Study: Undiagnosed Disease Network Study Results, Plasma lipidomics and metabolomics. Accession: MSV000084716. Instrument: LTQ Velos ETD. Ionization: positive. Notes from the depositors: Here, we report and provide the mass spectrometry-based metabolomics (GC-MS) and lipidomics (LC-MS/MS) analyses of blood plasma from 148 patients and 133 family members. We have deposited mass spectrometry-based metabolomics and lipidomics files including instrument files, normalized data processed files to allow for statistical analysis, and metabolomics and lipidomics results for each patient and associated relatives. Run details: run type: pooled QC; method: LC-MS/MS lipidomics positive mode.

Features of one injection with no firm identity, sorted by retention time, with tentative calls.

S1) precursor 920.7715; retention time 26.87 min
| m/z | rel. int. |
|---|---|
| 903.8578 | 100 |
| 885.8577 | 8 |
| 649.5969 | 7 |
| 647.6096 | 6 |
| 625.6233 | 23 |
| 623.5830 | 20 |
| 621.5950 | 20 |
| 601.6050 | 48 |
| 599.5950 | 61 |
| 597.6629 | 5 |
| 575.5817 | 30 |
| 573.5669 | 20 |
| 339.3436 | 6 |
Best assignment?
Ion formula probably C59H102NO6+.

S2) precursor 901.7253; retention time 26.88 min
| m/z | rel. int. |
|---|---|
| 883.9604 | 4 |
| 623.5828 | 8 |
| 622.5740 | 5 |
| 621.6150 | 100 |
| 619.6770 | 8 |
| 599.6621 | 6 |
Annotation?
The ion is C57H98NaO6+. A better scan would help confirm this.

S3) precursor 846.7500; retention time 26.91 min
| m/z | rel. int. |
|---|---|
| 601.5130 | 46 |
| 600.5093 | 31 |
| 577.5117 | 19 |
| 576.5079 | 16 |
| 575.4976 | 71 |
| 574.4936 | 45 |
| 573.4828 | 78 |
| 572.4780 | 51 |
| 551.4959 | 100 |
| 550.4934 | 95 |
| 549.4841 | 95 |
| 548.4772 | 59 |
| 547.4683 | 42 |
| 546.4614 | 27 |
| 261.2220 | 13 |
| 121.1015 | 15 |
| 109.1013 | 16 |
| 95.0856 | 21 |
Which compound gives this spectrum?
The ion is C53H100NO6+. A better scan would help confirm this.

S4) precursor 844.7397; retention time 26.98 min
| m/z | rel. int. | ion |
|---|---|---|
| 827.7909 | 100 |  |
| 809.7700 | 17 |  |
| 603.5699 | 6 | C40H75O3+ |
| 601.5826 | 9 |  |
| 599.5656 | 14 | C40H73NO2+• |
| 575.5742 | 14 |  |
| 573.5136 | 27 | C37H67NO3+• |
| 571.5152 | 36 |  |
| 549.5143 | 86 |  |
| 547.5515 | 18 |  |
| 545.5465 | 12 |  |
| 261.2577 | 5 | C19H33+ |
What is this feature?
Ion formula probably C53H98NO6+. (p = 0.84)

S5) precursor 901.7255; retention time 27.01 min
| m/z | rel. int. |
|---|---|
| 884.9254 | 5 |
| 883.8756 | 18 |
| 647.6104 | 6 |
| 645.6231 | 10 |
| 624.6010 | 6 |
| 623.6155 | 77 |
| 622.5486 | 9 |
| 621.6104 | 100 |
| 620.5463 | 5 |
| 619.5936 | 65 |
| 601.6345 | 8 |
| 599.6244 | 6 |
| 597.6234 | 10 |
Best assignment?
The ion is C57H98NaO6+. A better scan would help confirm this.

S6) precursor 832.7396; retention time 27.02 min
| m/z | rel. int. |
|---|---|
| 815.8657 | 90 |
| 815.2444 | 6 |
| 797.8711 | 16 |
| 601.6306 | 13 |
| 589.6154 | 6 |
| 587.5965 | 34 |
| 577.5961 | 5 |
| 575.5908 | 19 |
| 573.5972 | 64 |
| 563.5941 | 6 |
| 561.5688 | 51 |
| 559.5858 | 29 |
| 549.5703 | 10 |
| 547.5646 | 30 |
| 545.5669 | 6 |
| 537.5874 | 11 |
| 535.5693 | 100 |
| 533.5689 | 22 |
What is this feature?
Ion formula probably C52H98NO6+. A better scan would help confirm this.

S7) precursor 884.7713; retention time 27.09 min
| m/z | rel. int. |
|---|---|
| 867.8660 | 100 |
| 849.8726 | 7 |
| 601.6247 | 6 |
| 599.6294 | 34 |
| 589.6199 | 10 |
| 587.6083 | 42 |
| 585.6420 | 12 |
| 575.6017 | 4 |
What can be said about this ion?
Ion formula probably C56H102NO6+. Much of the strong signal is not assigned to this ion.

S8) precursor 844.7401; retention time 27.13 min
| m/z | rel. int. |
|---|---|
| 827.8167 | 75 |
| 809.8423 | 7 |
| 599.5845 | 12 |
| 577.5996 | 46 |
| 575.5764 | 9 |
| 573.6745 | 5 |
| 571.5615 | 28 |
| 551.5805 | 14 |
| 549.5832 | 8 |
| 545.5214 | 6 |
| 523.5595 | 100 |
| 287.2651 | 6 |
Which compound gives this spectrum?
Ion formula probably C53H98NO6+. Much of the strong signal is not assigned to this ion.

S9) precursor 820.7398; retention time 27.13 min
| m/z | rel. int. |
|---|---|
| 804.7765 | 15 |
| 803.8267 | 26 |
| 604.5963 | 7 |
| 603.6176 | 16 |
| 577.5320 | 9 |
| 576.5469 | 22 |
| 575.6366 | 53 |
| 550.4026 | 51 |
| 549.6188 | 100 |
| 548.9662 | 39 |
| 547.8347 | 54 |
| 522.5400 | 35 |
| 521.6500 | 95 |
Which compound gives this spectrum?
Ion formula probably C51H98NO6+.

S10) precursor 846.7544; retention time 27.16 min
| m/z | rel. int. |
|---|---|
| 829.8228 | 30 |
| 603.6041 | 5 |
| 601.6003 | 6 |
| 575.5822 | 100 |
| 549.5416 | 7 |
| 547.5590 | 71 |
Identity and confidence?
Ion formula probably C53H100NO6+. A better scan would help confirm this. Much of the strong signal is not assigned to this ion.

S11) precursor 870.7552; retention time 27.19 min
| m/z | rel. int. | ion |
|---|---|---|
| 853.7471 | 86 |  |
| 835.7567 | 7 |  |
| 625.5173 | 4 | C41H69O4+ |
| 603.5265 | 8 |  |
| 601.5457 | 5 |  |
| 599.5210 | 12 |  |
| 597.4870 | 21 | C39H65O4+ |
| 577.5535 | 9 | C38H73O3+ |
| 575.5133 | 11 |  |
| 573.5105 | 6 | C34H69O6+ |
| 571.4832 | 8 |  |
| 551.4993 | 10 |  |
| 549.5030 | 100 | C39H65O+ |
| 287.2166 | 6 |  |
Identity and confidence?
Ion formula probably C55H100NO6+.

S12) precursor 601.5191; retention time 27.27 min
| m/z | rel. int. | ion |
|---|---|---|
| 601.5208 | 100 | precursor |
| 265.2538 | 17 | C18H33O+ |
| 263.2380 | 22 | C18H31O+ |
| 247.2431 | 9 | C18H31+ |
| 163.1488 | 10 | C12H19+ |
| 161.1331 | 8 | C12H17+ |
| 149.1331 | 16 | C11H17+ |
| 137.1331 | 12 | C10H17+ |
| 135.1174 | 28 | C10H15+ |
| 133.1017 | 9 | C10H13+ |
| 123.1172 | 23 | C9H15+ |
| 121.1016 | 30 | C9H13+ |
| 111.1171 | 9 | C8H15+ |
| 109.1015 | 38 | C8H13+ |
| 107.0858 | 14 | C8H11+ |
| 97.1013 | 17 | C7H13+ |
| 95.0856 | 55 | C7H11+ |
| 93.0700 | 14 | C7H9+ |
Identity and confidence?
Ion formula probably C39H69O4+. (p = 0.85)

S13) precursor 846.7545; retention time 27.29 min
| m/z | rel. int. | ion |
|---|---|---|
| 829.7963 | 72 |  |
| 811.8376 | 11 |  |
| 601.5678 | 46 |  |
| 577.6758 | 5 |  |
| 575.5432 | 61 | C38H71O3+ |
| 573.5657 | 85 |  |
| 549.5497 | 100 |  |
| 547.5581 | 39 |  |
What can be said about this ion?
Ion formula probably C53H100NO6+. (p = 0.59)

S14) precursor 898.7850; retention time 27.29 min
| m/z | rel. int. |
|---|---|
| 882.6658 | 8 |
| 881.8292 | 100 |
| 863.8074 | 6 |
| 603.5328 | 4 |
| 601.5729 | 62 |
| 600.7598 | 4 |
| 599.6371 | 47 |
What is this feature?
Ion formula probably C57H104NO6+.

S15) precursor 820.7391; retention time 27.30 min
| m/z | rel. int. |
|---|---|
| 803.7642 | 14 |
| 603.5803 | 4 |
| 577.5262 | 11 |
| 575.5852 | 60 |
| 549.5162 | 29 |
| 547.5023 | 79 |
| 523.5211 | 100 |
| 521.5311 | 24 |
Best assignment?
Ion formula probably C51H98NO6+. A better scan would help confirm this.

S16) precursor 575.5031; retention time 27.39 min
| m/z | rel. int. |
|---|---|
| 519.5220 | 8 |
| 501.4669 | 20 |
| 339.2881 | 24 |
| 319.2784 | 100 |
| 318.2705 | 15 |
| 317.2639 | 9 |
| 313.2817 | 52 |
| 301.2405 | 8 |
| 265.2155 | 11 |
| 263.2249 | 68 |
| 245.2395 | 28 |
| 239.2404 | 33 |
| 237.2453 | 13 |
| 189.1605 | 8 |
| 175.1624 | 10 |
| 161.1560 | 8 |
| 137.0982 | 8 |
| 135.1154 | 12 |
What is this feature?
Ion formula probably C37H67O4+. A better scan would help confirm this.

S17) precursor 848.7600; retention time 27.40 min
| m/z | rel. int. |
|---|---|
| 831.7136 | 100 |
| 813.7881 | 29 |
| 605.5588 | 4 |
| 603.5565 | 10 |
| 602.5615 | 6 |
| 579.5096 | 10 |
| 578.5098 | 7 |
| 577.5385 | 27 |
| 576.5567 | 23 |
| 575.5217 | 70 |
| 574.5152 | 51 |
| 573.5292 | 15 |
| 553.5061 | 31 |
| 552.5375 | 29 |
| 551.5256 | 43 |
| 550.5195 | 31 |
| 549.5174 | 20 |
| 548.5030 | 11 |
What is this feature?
Ion formula probably C53H100NO6+. What was isolated is the M+2 isotope of that ion.

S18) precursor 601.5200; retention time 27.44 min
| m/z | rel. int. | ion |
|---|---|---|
| 601.5197 | 100 | precursor |
| 265.2536 | 15 | C18H33O+ |
| 263.2380 | 17 | C18H31O+ |
| 163.1487 | 12 | C12H19+ |
| 161.1332 | 10 | C12H17+ |
| 149.1330 | 18 | C11H17+ |
| 137.1330 | 11 | C10H17+ |
| 135.1173 | 30 | C10H15+ |
| 133.1016 | 11 | C10H13+ |
| 123.1172 | 23 | C9H15+ |
| 121.1016 | 35 | C9H13+ |
| 119.0858 | 8 | C9H11+ |
| 111.1170 | 9 | C8H15+ |
| 109.1014 | 42 | C8H13+ |
| 107.0857 | 18 | C8H11+ |
| 97.1012 | 19 | C7H13+ |
| 95.0856 | 62 | C7H11+ |
| 93.0699 | 18 | C7H9+ |
What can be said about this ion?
Ion formula probably C39H69O4+. (p = 0.85)

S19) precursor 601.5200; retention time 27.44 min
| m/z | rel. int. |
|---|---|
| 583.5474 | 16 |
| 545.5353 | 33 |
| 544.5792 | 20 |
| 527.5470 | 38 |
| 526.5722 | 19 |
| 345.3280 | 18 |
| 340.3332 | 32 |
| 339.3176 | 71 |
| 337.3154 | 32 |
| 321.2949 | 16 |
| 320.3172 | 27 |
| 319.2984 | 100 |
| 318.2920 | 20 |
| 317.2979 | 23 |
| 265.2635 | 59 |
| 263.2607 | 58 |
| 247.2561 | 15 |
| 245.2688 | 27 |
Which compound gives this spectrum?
Ion formula probably C39H69O4+.

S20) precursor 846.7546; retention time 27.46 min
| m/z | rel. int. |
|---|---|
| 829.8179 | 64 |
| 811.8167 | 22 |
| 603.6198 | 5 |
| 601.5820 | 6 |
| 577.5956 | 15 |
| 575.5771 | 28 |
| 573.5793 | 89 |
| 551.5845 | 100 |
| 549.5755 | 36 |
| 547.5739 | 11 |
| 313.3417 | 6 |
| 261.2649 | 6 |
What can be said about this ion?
The ion is C53H100NO6+. A better scan would help confirm this.

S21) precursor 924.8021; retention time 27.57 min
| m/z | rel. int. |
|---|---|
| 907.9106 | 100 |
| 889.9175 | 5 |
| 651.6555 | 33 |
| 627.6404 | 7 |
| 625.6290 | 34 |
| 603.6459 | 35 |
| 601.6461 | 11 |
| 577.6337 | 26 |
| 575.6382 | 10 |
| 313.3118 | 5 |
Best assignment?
Ion formula probably C59H106NO6+.

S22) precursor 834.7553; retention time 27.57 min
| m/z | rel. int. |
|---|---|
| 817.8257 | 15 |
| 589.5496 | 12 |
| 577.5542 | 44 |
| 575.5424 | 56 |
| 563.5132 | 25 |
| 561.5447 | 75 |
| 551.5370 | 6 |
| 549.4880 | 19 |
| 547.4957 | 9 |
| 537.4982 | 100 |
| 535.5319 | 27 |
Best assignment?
Ion formula probably C52H100NO6+.

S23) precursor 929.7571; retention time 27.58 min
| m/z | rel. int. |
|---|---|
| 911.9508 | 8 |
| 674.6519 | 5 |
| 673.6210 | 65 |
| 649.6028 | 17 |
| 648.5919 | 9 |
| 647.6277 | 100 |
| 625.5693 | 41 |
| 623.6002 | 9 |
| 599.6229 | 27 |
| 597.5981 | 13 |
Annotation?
The ion is C59H102NaO6+. A better scan would help confirm this.

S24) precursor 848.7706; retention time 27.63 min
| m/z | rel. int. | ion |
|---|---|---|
| 831.7643 | 19 |  |
| 603.5864 | 18 |  |
| 577.5415 | 45 |  |
| 576.7627 | 5 |  |
| 575.6121 | 64 | C40H79O+ |
| 550.4675 | 5 |  |
| 549.5499 | 100 |  |
Annotation?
Ion formula probably C53H102NO6+. (p = 0.61)

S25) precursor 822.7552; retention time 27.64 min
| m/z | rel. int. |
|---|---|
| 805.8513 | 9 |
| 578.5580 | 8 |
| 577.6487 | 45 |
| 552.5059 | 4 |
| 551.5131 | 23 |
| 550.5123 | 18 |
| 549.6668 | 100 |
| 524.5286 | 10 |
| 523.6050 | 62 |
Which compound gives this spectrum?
The ion is C51H100NO6+. A better scan would help confirm this.
